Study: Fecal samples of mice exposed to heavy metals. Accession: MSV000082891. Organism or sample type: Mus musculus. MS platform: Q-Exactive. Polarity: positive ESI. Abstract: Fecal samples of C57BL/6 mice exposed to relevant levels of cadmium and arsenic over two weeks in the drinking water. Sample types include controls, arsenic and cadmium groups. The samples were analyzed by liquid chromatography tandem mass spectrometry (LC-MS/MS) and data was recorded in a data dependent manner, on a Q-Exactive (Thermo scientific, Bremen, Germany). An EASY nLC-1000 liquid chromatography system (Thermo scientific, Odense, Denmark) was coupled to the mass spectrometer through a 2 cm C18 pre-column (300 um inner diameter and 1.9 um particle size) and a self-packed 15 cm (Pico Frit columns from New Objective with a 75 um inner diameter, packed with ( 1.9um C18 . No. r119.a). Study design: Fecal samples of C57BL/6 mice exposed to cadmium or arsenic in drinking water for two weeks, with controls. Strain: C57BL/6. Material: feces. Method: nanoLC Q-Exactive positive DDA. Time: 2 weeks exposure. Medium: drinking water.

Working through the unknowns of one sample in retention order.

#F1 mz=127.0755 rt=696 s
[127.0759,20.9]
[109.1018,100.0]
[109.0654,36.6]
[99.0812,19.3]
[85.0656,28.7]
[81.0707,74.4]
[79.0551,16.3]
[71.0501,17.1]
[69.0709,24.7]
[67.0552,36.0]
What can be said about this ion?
Ion C7H11O2+, likely [M+H]+ of C7H10O2; structure open.
Assigned peaks: 127.0759 = precursor; 109.0654 = C7H9O+ loss of H2O; 99.0812 = C6H11O+ loss of CO; 85.0656 = C5H9O+ loss of C2H2O; 81.0707 = C6H9+ loss of CH2O2; 79.0551 = C6H7+ loss of CH4O2; 71.0501 = C4H7O+ loss of C3H4O; 69.0709 = C5H9+ loss of C2H2O2; 67.0552 = C5H7+ loss of C2H4O2

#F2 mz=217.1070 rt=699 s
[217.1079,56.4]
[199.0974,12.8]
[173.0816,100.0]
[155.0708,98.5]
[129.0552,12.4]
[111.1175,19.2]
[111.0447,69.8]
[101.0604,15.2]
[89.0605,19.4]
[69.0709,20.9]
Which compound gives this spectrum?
[M+H]+ of C10H16O5; best candidate, uncertain: Lactone G (AA-DEG), O=C1CCCCC(=O)OCCOCCO1.
Ranked candidates: 64% Lactone G (AA-DEG), O=C1CCCCC(=O)OCCOCCO1 as [M+H]+; 7% bis(2-hydroxyethyl) hexanedioate, O=C(CCCCC(=O)OCCO)OCCO as [M+H-H2O]+; 6% 6-[2-(2-hydroxyethoxy)ethoxy]-6-oxohexanoic acid, O=C(O)CCCCC(=O)OCCOCCO as [M+H-H2O]+; 23% something else
Assigned peaks: 217.1079 = precursor; 199.0974 = C10H15O4+ loss of H2O; 173.0816 = C8H13O4+ loss of C2H4O; 155.0708 = C8H11O3+ loss of C2H6O2; 129.0552 = C6H9O3+ loss of C4H8O2; 111.1175 = C8H15+ loss of C2H2O5; 111.0447 = C6H7O2+ loss of C4H10O3; 101.0604 = C5H9O2+ loss of C5H8O3; 89.0605 = C4H9O2+ loss of C6H8O3; 69.0709 = C5H9+ loss of C5H8O5

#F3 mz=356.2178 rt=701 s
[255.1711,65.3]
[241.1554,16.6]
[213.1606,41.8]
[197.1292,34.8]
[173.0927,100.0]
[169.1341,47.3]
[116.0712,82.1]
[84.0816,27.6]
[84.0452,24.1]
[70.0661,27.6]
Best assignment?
Ion formula probably C17H30N3O5+.
Assigned peaks: 255.1711 = C13H23N2O3+ loss of C4H7NO2; 241.1554 = C12H21N2O3+ loss of C5H9NO2; 213.1606 = C11H21N2O2+ loss of C6H9NO3; 197.1292 = C10H17N2O2+ loss of C7H13NO3; 173.0927 = C7H13N2O3+ loss of C10H17NO2; 169.1341 = C9H17N2O+ loss of C8H13NO4; 116.0712 = C5H10NO2+; 84.0816 = C5H10N+; 84.0452 = C4H6NO+; 70.0661 = C4H8N+

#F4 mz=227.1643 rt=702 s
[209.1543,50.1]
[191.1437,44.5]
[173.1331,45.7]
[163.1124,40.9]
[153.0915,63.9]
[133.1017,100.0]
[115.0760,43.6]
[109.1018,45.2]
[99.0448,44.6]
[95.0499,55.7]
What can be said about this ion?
Neutral losses: H2O to 209.1543, 2 H2O to 191.1437, 3 H2O to 173.1331. Low-mass fragments fit 115.0760 C6H11O2+, 109.1018 C8H13+, 99.0448 C5H7O2+, 95.0499 C6H7O+. No confident formula. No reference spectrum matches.

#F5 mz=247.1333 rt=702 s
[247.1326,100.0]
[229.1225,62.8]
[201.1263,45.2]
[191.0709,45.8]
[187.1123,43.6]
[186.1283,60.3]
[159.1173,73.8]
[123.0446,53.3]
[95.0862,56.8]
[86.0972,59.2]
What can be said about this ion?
Neutral losses: H2O to 229.1225, C4H8 to 191.0709, C2H4O2 to 187.1123. Low-mass fragments fit 159.1173 C12H15+, 123.0446 C7H7O2+, 95.0862 C7H11+, 86.0972 C5H12N+. Often a marker: 86.0972 (leucine or isoleucine immonium); isomers are possible. No confident formula. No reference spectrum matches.

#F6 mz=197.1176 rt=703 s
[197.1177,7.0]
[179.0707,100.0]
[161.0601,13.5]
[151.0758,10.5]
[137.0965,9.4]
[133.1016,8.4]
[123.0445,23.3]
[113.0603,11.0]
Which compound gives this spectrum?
The ion is C11H17O3+. Much of the strong signal is not assigned to this ion.

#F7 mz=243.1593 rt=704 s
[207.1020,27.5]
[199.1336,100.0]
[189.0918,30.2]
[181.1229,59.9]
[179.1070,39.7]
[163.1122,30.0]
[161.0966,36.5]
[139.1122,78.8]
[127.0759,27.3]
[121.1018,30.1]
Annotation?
Low-mass fragments fit 139.1122 C9H15O+, 127.0759 C7H11O2+, 121.1018 C9H13+. No confident formula. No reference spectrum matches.

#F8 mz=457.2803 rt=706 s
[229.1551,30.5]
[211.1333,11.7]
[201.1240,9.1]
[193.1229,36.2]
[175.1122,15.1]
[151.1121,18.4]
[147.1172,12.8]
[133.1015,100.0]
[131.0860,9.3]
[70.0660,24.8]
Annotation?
Low-mass fragments fit 147.1172 C11H15+, 133.1015 C10H13+, 131.0860 C10H11+, 70.0660 C4H8N+. Often a marker: 70.0660 (proline immonium); isomers are possible. No confident formula. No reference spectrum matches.

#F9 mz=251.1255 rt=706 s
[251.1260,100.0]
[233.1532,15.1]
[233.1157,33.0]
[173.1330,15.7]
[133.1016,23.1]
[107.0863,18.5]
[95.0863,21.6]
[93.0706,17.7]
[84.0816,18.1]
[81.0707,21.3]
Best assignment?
Neutral losses: H2O to 233.1157. Low-mass fragments fit 107.0863 C8H11+, 95.0863 C7H11+, 93.0706 C7H9+, 84.0816 C5H10N+, 81.0707 C6H9+. Often a marker: 84.0816 (lysine or pipecolate immonium); isomers are possible. No confident formula. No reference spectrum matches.

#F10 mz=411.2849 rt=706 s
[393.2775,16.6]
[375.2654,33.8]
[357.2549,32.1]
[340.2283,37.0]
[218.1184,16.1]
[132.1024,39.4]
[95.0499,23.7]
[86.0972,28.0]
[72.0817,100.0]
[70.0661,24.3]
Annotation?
Neutral losses: 2 H2O to 375.2654, 3 H2O to 357.2549. Formula candidates: C22H39N2O5+ 0.57. Top candidate: [M+H]+ of C22H38N2O5. Under C22H39N2O5+: assigned ions: 393.2775 C22H37N2O4+, 375.2654 C22H35N2O3+, 357.2549 C22H33N2O2+, 340.2283 C22H30NO2+, 218.1184 C13H16NO2+, 132.1024 C6H14NO2+, 95.0499 C6H7O+, 86.0972 C5H12N+, 72.0817 C4H10N+, 70.0661 C4H8N+. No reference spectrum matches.

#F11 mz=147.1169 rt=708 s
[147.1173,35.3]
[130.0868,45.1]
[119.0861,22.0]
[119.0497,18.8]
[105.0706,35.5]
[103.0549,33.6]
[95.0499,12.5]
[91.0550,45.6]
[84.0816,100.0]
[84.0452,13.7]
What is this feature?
Neutral losses: C2H4 to 119.0861, C3H6 to 105.0706, C4H8 to 91.0550. Low-mass fragments fit 119.0861 C9H11+, 105.0706 C8H9+, 103.0549 C8H7+, 91.0550 C7H7+. Often a marker: 91.0550 (benzyl or tropylium); isomers are possible. No confident formula. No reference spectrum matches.

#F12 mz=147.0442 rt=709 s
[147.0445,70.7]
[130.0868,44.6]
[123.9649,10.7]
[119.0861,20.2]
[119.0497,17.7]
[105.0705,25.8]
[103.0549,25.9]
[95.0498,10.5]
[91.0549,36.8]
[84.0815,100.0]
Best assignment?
Neutral losses: CO to 119.0497, CO2 to 103.0549. Low-mass fragments fit 103.0549 C8H7+, 95.0498 C6H7O+, 91.0549 C7H7+, 84.0815 C5H10N+. Often a marker: 91.0549 (benzyl or tropylium), 84.0815 (lysine or pipecolate immonium); isomers are possible. No confident formula. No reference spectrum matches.

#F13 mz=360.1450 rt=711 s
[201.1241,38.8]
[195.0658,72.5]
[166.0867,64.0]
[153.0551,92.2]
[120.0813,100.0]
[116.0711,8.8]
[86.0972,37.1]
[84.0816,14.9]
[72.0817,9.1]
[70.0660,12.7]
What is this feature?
Ion C19H22NO6+, likely [M+H]+ of C19H21NO6; structure open.
Assigned peaks: 195.0658 = C10H11O4+ loss of C9H11NO2; 166.0867 = C9H12NO2+ loss of C10H10O4; 153.0551 = C8H9O3+; 120.0813 = C8H10N+; 116.0711 = C5H10NO2+; 86.0972 = C5H12N+; 84.0816 = C5H10N+; 72.0817 = C4H10N+; 70.0660 = C4H8N+

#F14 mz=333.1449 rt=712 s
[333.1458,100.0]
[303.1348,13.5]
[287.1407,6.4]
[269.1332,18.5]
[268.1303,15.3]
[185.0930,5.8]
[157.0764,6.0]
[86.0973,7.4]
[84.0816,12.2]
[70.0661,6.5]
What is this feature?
Neutral losses: CH2O to 303.1348, CH2O2 to 287.1407. Low-mass fragments fit 157.0764 C10H9N2+, 86.0973 C5H12N+, 84.0816 C5H10N+, 70.0661 C4H8N+. Often a marker: 86.0973 (leucine or isoleucine immonium), 84.0816 (lysine or pipecolate immonium), 70.0661 (proline immonium); isomers are possible. No confident formula. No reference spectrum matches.

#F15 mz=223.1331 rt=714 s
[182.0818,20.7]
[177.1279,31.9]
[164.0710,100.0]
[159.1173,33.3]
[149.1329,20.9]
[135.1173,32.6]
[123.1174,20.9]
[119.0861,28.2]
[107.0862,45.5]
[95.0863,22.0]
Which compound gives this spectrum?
The ion is C13H19O3+.
Assigned peaks: 177.1279 = C12H17O+ loss of CH2O2; 159.1173 = C12H15+ loss of CH2O2 + H2O; 149.1329 = C11H17+ loss of C2H2O3; 135.1173 = C10H15+ loss of C3H4O3; 123.1174 = C9H15+ loss of C4H4O3; 119.0861 = C9H11+ loss of C4H8O3; 107.0862 = C8H11+ loss of C5H8O3; 95.0863 = C7H11+ loss of C6H8O3

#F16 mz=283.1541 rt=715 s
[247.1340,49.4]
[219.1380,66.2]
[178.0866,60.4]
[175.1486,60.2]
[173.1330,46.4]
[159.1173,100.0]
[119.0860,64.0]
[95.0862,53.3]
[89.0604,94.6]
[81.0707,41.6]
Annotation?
Neutral losses: 2 H2O to 247.1340, CH2O2 + H2O to 219.1380. Low-mass fragments fit 173.1330 C13H17+, 159.1173 C12H15+, 119.0860 C9H11+, 95.0862 C7H11+, 89.0604 C4H9O2+, 81.0707 C6H9+. Often a marker: 89.0604 (polyethylene glycol unit); isomers are possible. No confident formula. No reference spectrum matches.

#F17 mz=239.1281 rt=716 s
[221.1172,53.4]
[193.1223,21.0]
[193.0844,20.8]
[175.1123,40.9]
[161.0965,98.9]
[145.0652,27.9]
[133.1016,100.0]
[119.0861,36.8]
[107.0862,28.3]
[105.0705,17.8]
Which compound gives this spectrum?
Neutral losses: H2O to 221.1172, CH2O2 to 193.1223, CH2O2 + H2O to 175.1123, C5H8O4 to 107.0862. Low-mass fragments fit 133.1016 C10H13+, 119.0861 C9H11+, 107.0862 C8H11+, 105.0705 C8H9+. No confident formula. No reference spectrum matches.

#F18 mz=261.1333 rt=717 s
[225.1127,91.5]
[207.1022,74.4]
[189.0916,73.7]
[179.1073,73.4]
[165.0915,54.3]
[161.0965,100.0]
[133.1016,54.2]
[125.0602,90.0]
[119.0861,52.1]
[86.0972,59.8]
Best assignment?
Neutral losses: 2 H2O to 225.1127, 3 H2O to 207.1022. Low-mass fragments fit 125.0602 C7H9O2+, 86.0972 C5H12N+. Often a marker: 86.0972 (leucine or isoleucine immonium); isomers are possible. No confident formula. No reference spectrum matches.

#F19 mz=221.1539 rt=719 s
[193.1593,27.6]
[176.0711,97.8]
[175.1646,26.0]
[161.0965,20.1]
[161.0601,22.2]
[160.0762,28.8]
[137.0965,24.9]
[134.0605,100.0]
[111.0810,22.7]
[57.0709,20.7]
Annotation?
The ion is C14H21O2+. Much of the strong signal is not assigned to this ion.

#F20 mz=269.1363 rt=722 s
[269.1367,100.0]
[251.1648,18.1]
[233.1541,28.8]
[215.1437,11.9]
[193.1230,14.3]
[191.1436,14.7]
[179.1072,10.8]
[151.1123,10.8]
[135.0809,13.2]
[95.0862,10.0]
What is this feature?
Low-mass fragments fit 95.0862 C7H11+. No confident formula. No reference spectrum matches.

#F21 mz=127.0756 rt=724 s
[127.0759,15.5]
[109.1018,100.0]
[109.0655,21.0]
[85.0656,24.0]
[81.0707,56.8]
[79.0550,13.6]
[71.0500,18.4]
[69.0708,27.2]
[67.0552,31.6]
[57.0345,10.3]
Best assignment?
The ion is C7H11O2+.
Assigned peaks: 127.0759 = precursor; 109.0655 = C7H9O+ loss of H2O; 85.0656 = C5H9O+ loss of C2H2O; 81.0707 = C6H9+ loss of CH2O2; 79.0550 = C6H7+ loss of CH4O2; 71.0500 = C4H7O+ loss of C3H4O; 69.0708 = C5H9+ loss of C2H2O2; 67.0552 = C5H7+ loss of C2H4O2; 57.0345 = C3H5O+ loss of C4H6O

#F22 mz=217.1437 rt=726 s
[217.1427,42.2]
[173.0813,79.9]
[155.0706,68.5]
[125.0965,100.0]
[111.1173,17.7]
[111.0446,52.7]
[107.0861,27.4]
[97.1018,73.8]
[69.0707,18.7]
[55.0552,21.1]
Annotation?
[M+H]+ of C11H20O4; a weak lead is 10-Methoxy-10-oxodecanoic acid, COC(=O)CCCCCCCCC(=O)O or something close to it.
Assigned peaks: 217.1427 = precursor; 173.0813 = C8H13O4+ loss of C3H8; 155.0706 = C8H11O3+ loss of C3H10O; 125.0965 = C8H13O+ loss of C3H8O3; 111.1173 = C8H15+ loss of C3H6O4; 111.0446 = C6H7O2+ loss of C5H14O2; 107.0861 = C8H11+ loss of C3H10O4; 97.1018 = C7H13+ loss of C4H8O4; 69.0707 = C5H9+ loss of C6H12O4; 55.0552 = C4H7+ loss of C7H14O4

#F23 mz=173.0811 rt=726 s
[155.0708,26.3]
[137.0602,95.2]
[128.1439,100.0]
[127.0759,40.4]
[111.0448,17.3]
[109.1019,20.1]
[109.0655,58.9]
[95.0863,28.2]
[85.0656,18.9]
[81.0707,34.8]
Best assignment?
The ion is C8H13O4+. May be an in-source fragment.
Assigned peaks: 155.0708 = C8H11O3+ loss of H2O; 137.0602 = C8H9O2+ loss of 2 H2O; 127.0759 = C7H11O2+ loss of CH2O2; 111.0448 = C6H7O2+ loss of C2H6O2; 109.0655 = C7H9O+ loss of CH2O2 + H2O; 95.0863 = C7H11+ loss of CH2O4; 85.0656 = C5H9O+ loss of C3H4O3; 81.0707 = C6H9+ loss of C2H4O4

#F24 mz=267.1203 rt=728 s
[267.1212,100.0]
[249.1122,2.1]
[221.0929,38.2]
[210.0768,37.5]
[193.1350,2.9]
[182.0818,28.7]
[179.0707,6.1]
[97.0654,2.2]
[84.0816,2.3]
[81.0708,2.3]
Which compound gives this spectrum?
Ion formula probably C12H20NaO5+. This ion alone may not settle the call.

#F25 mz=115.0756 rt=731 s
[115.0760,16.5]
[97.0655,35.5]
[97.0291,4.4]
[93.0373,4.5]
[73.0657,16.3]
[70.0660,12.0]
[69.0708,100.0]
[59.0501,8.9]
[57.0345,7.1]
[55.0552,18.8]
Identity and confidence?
Neutral losses: H2O to 97.0655, C2H2O to 73.0657, CH2O2 to 69.0708, C2H4O2 to 55.0552. Low-mass fragments fit 97.0655 C6H9O+, 73.0657 C4H9O+, 70.0660 C4H8N+, 69.0708 C5H9+. No confident formula. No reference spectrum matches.

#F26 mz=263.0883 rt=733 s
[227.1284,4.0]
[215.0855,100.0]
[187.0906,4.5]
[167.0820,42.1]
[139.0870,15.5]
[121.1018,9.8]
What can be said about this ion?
[M+H]+ of C10H18N2O2S2; a weak lead is 3,6-bis(2-methylsulfanylethyl)piperazine-2,5-dione, CSCCC1NC(=O)C(CCSC)NC1=O or something close to it.
Ranked candidates for C10H18N2O2S2 [M+H]+: 30% 3,6-bis(2-methylsulfanylethyl)piperazine-2,5-dione, CSCCC1NC(=O)C(CCSC)NC1=O; 70% something else
Assigned peaks: 215.0855 = C9H15N2O2S+ loss of CH4S; 187.0906 = C8H15N2OS+ loss of C2H4OS; 167.0820 = C8H11N2O2+ loss of C2H8S2; 139.0870 = C7H11N2O+ loss of C3H8OS2; 121.1018 = C9H13+ loss of CH6N2O2S2

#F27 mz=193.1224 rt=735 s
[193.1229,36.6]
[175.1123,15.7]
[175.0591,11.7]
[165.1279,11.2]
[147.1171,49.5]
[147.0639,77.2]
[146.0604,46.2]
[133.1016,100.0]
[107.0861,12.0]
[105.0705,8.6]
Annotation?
[M+H-H2O]+ of C12H18O3; probably Jasmonic acid, CCC=CCC1C(=O)CCC1CC(=O)O or a near isomer.
Ranked candidates: 38% Jasmonic acid, CCC=CCC1C(=O)CCC1CC(=O)O as [M+H-H2O]+; 3% 3a,4,5,5a,6,7,8,9b-octahydro-3H-benzo[g][1]benzofuran-2-one, O=C1CC2CCC3CCCC=C3C2O1 as [M+H]+; 59% something else
Assigned peaks: 193.1229 = precursor; 175.1123 = C12H15O+ loss of H2O; 165.1279 = C11H17O+ loss of CO; 147.1171 = C11H15+ loss of CH2O2; 133.1016 = C10H13+ loss of C2H4O2; 107.0861 = C8H11+ loss of C4H6O2; 105.0705 = C8H9+ loss of C4H8O2

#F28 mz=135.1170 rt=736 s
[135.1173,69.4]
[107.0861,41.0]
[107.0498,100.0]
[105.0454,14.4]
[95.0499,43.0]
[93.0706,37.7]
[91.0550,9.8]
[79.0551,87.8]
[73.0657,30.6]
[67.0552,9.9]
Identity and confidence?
The ion is C10H15+.

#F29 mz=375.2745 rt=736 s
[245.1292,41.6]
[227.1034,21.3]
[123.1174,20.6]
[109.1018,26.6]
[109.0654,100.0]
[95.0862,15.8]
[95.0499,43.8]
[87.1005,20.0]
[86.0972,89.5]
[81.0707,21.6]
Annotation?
Low-mass fragments fit 123.1174 C9H15+, 109.1018 C8H13+, 109.0654 C7H9O+, 95.0862 C7H11+, 95.0499 C6H7O+, 86.0972 C5H12N+, 81.0707 C6H9+. Often a marker: 86.0972 (leucine or isoleucine immonium); isomers are possible. No confident formula. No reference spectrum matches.

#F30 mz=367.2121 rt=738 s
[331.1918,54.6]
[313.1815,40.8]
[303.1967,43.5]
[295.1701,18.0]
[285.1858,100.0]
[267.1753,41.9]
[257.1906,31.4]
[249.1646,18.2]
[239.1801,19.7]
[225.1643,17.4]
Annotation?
Neutral losses: 2 H2O to 331.1918, 3 H2O to 313.1815, CH2O2 + H2O to 303.1967. No confident formula. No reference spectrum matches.
